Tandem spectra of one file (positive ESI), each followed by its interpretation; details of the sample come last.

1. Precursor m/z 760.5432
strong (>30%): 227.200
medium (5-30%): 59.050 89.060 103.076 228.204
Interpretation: Fragments with one fitting formula: 103.076 C5H11O2+, 89.060 C4H9O2+, 59.050 C3H7O+. It comes off at 1664 s.

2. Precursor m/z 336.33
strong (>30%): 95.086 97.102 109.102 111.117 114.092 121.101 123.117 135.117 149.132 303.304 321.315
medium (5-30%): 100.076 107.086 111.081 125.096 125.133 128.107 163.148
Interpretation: Fragments with one fitting formula: 135.117 C10H15+, 125.133 C9H17+, 123.117 C9H15+, 121.101 C9H13+, 114.092 C6H12NO+, 111.117 C8H15+, 111.081 C7H11O+, 109.102 C8H13+, 107.086 C8H11+, 100.076 C5H10NO+, 97.102 C7H13+, 95.086 C7H11+. It comes off at 1665 s.

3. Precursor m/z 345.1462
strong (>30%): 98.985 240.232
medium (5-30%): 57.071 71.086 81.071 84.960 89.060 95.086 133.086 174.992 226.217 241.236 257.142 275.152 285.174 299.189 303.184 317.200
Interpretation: Fragments with one fitting formula: 133.086 C6H13O3+, 95.086 C7H11+, 89.060 C4H9O2+, 81.071 C6H9+, 71.086 C5H11+, 57.071 C4H9+. It comes off at 1690 s.

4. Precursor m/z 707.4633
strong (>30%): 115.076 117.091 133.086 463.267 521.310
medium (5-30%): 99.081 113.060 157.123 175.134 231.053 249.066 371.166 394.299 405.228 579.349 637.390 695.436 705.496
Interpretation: Fragments with one fitting formula: 157.123 C9H17O2+, 117.091 C6H13O2+, 115.076 C6H11O2+, 113.060 C6H9O2+, 99.081 C6H11O+. It comes off at 1690 s.

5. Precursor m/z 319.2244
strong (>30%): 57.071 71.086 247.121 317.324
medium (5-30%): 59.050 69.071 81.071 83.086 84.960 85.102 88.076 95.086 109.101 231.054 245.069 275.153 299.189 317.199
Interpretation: Fragments with one fitting formula: 109.101 C8H13+, 95.086 C7H11+, 88.076 C4H10NO+, 85.102 C6H13+, 83.086 C6H11+, 81.071 C6H9+, 71.086 C5H11+, 69.071 C5H9+, 59.050 C3H7O+. It comes off at 1691 s.

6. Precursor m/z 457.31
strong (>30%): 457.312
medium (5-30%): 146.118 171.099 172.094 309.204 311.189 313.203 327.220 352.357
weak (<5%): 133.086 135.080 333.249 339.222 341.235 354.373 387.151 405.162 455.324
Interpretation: Fragments with one fitting formula: 133.086 C6H13O3+. It comes off at 1691 s.

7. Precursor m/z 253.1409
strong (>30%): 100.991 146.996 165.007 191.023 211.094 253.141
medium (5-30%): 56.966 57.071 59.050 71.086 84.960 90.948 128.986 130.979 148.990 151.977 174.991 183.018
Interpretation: Fragments with one fitting formula: 71.086 C5H11+, 59.050 C3H7O+, 57.071 C4H9+. It comes off at 1692 s.

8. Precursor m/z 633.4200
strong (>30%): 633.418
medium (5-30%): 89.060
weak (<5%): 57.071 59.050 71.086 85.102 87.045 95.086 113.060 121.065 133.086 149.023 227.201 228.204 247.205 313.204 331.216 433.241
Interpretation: Fragments with one fitting formula: 121.065 C8H9O+, 113.060 C6H9O2+, 95.086 C7H11+, 89.060 C4H9O2+, 87.045 C4H7O2+, 85.102 C6H13+, 71.086 C5H11+, 59.050 C3H7O+, 57.071 C4H9+. It comes off at 1696 s.

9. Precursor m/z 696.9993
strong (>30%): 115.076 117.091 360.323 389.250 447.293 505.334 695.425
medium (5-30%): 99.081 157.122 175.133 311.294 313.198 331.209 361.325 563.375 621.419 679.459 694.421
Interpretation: Fragments with one fitting formula: 117.091 C6H13O2+, 115.076 C6H11O2+, 99.081 C6H11O+. It comes off at 1698 s.

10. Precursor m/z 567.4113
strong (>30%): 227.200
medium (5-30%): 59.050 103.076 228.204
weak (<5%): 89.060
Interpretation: Fragments with one fitting formula: 103.076 C5H11O2+, 59.050 C3H7O+. It comes off at 1700 s.

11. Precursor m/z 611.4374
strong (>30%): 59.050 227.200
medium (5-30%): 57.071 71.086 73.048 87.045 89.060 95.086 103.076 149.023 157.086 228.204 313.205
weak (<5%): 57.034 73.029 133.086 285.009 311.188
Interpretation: Fragments with one fitting formula: 103.076 C5H11O2+, 95.086 C7H11+, 89.060 C4H9O2+, 87.045 C4H7O2+, 71.086 C5H11+, 59.050 C3H7O+, 57.071 C4H9+. It comes off at 1700 s.

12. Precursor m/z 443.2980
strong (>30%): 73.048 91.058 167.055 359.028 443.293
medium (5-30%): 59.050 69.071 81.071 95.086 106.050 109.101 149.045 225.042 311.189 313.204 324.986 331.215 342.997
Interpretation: Fragments with one fitting formula: 109.101 C8H13+, 106.050 C3H8NO3+, 95.086 C7H11+, 81.071 C6H9+, 69.071 C5H9+, 59.050 C3H7O+. It comes off at 1701 s.

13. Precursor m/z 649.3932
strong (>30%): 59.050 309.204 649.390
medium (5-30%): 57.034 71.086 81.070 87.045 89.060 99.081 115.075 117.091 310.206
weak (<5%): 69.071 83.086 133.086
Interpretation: Fragments with one fitting formula: 99.081 C6H11O+, 89.060 C4H9O2+, 87.045 C4H7O2+, 81.070 C6H9+, 71.086 C5H11+, 59.050 C3H7O+, 57.034 C3H5O+. It comes off at 1702 s.

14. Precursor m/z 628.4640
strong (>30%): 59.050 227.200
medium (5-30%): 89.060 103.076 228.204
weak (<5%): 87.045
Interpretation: Fragments with one fitting formula: 103.076 C5H11O2+, 89.060 C4H9O2+, 59.050 C3H7O+. It comes off at 1705 s.

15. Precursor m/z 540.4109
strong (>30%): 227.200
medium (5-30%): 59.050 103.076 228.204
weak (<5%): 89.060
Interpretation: Fragments with one fitting formula: 103.076 C5H11O2+, 59.050 C3H7O+. It comes off at 1706 s.

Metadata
Organism: Theonella swinhoei
Instrument: Q Exactive
Study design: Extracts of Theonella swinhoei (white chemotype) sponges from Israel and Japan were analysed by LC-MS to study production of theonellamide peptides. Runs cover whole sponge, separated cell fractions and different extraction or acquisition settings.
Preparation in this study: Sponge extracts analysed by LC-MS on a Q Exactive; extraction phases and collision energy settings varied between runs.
Study: Theonella swinhoei (white chemotype)
